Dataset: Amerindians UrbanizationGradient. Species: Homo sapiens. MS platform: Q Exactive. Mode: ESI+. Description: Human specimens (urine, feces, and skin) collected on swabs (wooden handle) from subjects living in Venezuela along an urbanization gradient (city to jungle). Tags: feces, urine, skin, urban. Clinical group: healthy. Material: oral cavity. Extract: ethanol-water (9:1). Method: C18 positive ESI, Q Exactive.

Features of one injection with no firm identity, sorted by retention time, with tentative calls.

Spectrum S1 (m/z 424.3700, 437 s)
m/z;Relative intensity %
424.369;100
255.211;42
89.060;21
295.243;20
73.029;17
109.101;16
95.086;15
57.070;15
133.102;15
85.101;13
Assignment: By mass alone: 109.101 C8H13+, 95.086 C7H11+, 89.060 C4H9O2+, 73.029 C3H5O2+, 57.070 C4H9+. Possible markers: 89.060 (polyethylene glycol unit).

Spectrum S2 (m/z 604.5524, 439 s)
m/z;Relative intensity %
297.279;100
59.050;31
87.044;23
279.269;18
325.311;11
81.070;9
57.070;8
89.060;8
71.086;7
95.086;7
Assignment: Ranked ion formulas (unconfirmed): C35H74NO6+ 0.43. By mass alone: 89.060 C4H9O2+, 87.044 C4H7O2+, 81.070 C6H9+, 59.050 C3H7O+, 57.070 C4H9+.

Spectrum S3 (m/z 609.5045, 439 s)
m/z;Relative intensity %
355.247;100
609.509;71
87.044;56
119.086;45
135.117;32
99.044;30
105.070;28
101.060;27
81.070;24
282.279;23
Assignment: By mass alone: 135.117 C10H15+, 119.086 C9H11+, 105.070 C8H9+, 99.044 C5H7O2+, 87.044 C4H7O2+.

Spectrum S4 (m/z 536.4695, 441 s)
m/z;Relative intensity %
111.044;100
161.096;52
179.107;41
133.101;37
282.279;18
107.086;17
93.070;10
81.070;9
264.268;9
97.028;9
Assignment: Peaks explained: 282.279 C18H36NO+, 179.107 C11H15O2+, 161.096 C11H13O+, 111.044 C6H7O2+. Likely formula C33H58O4 ([M+NH4]+, ion C33H62NO4+).

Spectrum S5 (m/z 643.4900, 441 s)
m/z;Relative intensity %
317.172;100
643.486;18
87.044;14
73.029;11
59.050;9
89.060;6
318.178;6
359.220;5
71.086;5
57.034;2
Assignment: Ranked ion formulas (unconfirmed): C35H67N2O8+ 0.23. By mass alone: 89.060 C4H9O2+, 87.044 C4H7O2+, 73.029 C3H5O2+, 71.086 C5H11+, 59.050 C3H7O+.

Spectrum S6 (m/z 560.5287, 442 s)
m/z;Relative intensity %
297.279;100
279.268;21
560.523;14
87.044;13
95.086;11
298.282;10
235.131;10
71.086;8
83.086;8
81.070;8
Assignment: By mass alone: 95.086 C7H11+, 87.044 C4H7O2+, 83.086 C6H11+, 81.070 C6H9+, 71.086 C5H11+.

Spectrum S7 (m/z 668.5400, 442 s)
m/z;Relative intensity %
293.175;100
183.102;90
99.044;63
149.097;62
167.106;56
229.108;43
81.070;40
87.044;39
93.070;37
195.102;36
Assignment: By mass alone: 149.097 C10H13O+, 93.070 C7H9+, 87.044 C4H7O2+, 81.070 C6H9+.

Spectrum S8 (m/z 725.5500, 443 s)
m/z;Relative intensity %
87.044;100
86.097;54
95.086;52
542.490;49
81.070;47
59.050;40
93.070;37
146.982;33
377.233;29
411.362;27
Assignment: By mass alone: 95.086 C7H11+, 87.044 C4H7O2+, 86.097 C5H12N+, 81.070 C6H9+, 59.050 C3H7O+. Possible markers: 86.097 (leucine or isoleucine immonium).

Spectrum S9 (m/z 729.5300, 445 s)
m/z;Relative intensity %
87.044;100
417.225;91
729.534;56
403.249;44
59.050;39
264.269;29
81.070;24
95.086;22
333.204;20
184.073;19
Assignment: Ranked ion formulas (unconfirmed): C42H74NaO8+ 0.08. By mass alone: 95.086 C7H11+, 87.044 C4H7O2+, 81.070 C6H9+, 59.050 C3H7O+.

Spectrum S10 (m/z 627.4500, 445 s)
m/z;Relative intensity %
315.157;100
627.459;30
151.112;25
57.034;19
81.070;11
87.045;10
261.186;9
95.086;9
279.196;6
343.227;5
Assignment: By mass alone: 95.086 C7H11+, 87.045 C4H7O2+, 81.070 C6H9+, 57.034 C3H5O+.

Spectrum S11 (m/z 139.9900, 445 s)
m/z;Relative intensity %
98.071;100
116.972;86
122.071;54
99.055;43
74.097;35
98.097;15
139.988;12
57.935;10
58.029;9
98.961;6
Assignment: Unassigned.

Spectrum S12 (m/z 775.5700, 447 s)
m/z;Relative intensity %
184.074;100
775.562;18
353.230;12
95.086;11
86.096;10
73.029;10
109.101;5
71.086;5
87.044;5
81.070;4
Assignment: Ion formula probably C45H80N2O6P+. This scan alone may not settle the call.

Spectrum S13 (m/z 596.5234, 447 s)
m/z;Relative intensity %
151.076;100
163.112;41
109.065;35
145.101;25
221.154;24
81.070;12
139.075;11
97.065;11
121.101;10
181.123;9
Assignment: Ion formula probably C36H70NO5+. This scan alone may not settle the call.

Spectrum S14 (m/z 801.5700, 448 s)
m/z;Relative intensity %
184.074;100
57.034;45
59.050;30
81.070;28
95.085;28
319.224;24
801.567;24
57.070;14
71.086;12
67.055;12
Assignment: By mass alone: 95.085 C7H11+, 81.070 C6H9+, 59.050 C3H7O+, 57.070 C4H9+, 57.034 C3H5O+.

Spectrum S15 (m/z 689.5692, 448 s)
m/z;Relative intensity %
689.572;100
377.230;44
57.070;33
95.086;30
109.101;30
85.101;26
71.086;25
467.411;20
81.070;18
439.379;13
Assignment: Fragments: 377.230 C20H34NaO5+, 95.086 C7H11+, 57.070 C4H9+. Ion formula probably C41H78NaO6+.

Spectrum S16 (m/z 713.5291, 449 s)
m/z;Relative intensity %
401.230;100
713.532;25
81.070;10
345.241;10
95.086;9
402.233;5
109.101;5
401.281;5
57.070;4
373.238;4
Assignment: By mass alone: 95.086 C7H11+, 81.070 C6H9+.

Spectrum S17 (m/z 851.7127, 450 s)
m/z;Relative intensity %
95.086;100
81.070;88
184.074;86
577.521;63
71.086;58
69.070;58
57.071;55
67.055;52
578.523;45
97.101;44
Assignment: By mass alone: 95.086 C7H11+, 81.070 C6H9+, 71.086 C5H11+, 69.070 C5H9+, 57.071 C4H9+.

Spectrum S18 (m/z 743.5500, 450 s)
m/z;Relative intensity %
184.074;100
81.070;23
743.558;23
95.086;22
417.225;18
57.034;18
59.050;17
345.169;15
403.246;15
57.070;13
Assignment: By mass alone: 95.086 C7H11+, 81.070 C6H9+, 59.050 C3H7O+, 57.070 C4H9+, 57.034 C3H5O+.

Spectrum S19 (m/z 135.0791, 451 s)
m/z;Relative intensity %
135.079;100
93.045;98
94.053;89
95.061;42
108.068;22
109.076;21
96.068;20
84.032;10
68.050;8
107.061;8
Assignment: Neutral losses: HCN to 108.068. By mass alone: 107.061 C6H7N2+, 95.061 C5H7N2+, 93.045 C5H5N2+, 68.050 C4H6N+.

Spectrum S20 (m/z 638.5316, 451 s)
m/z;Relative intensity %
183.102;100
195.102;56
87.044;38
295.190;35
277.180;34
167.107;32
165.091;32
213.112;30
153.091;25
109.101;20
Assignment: By mass alone: 109.101 C8H13+, 87.044 C4H7O2+.

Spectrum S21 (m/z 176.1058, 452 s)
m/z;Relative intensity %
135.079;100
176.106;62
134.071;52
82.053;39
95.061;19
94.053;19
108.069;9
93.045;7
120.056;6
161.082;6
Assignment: Unknown.

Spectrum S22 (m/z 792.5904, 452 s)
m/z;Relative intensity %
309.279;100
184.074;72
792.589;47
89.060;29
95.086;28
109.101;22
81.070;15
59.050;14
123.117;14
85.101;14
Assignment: The ion is C46H83NO7P+. This scan alone may not settle the call.

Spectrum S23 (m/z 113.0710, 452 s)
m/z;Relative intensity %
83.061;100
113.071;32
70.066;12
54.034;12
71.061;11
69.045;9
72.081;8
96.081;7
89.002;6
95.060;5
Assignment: Fragment formulas: 83.061 C4H7N2+, 70.066 C4H8N+. Likely formula C5H8N2O ([M+H]+, ion C5H9N2O+).

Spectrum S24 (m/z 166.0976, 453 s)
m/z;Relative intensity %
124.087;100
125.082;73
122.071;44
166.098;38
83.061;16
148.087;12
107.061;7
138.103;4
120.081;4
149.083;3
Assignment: Likely formula C8H11N3O ([M+H]+, ion C8H12N3O+).
Structure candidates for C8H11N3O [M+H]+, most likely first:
  N-[(2-methylpyrimidin-4-yl)methyl]acetamide, CC(=O)NCc1ccnc(C)n1 (0.05)
  CC(=O)Cc1cnc(C)nc1N (in silico) (0.05)
  Cc1ncc(CCC=O)c(N)n1 (in silico) (0.03)
  other (0.87)

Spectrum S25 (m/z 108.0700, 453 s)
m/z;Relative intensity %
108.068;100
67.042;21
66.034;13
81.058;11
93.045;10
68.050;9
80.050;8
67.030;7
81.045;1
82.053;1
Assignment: By mass alone: 93.045 C5H5N2+, 80.050 C5H6N+, 68.050 C4H6N+, 67.030 C3H3N2+, 66.034 C4H4N+.

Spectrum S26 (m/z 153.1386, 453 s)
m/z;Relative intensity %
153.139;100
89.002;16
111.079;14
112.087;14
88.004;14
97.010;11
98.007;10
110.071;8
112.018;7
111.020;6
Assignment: The ion is C9H17N2+. This scan alone may not settle the call.

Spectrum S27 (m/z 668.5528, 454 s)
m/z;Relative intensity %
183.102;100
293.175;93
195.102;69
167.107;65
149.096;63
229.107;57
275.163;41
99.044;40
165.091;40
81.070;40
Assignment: By mass alone: 81.070 C6H9+.

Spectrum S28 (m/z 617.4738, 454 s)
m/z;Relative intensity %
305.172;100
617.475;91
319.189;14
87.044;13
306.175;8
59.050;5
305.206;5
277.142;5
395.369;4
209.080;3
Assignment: Ranked ion formulas (unconfirmed): C33H65N2O8+ 0.11. By mass alone: 87.044 C4H7O2+.

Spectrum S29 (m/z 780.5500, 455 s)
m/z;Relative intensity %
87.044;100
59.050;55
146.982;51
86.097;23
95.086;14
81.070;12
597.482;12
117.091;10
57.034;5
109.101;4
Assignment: Assigned ions: 146.982 C2H5NaO4P+, 95.086 C7H11+, 87.044 C4H7O2+, 86.097 C5H12N+, 81.070 C6H9+, 59.050 C3H7O+. Ion formula probably C42H80NNaO8P+.

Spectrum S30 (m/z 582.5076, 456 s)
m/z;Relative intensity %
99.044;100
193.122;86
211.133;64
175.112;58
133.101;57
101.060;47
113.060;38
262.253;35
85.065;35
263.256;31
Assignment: Ranked ion formulas (unconfirmed): C35H68NO5+ 0.78. If right, neutral C35H64O5, [M+NH4]+. If C35H68NO5+: fragments: 211.133 C12H19O3+, 193.122 C12H17O2+, 99.044 C5H7O2+.

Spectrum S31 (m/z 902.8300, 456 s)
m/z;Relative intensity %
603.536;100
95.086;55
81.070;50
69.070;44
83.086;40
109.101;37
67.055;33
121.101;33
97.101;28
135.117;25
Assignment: By mass alone: 109.101 C8H13+, 95.086 C7H11+, 83.086 C6H11+, 81.070 C6H9+, 69.070 C5H9+.

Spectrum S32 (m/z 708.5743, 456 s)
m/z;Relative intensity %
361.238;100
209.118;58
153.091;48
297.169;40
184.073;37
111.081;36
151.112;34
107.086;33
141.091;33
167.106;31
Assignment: Ranked ion formulas (unconfirmed): C42H78NO7+ 0.37. By mass alone: 111.081 C7H11O+, 107.086 C8H11+.

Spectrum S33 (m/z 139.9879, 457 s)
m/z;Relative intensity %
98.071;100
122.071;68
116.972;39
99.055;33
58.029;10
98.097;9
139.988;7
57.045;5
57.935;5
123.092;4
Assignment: Likely inorganic or metal-containing ion. This scan alone may not settle the call.

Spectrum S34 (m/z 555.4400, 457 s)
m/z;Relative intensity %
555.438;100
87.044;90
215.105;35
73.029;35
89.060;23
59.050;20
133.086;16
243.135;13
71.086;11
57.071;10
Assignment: By mass alone: 89.060 C4H9O2+, 87.044 C4H7O2+, 73.029 C3H5O2+, 71.086 C5H11+, 59.050 C3H7O+. Possible markers: 89.060 (polyethylene glycol unit).
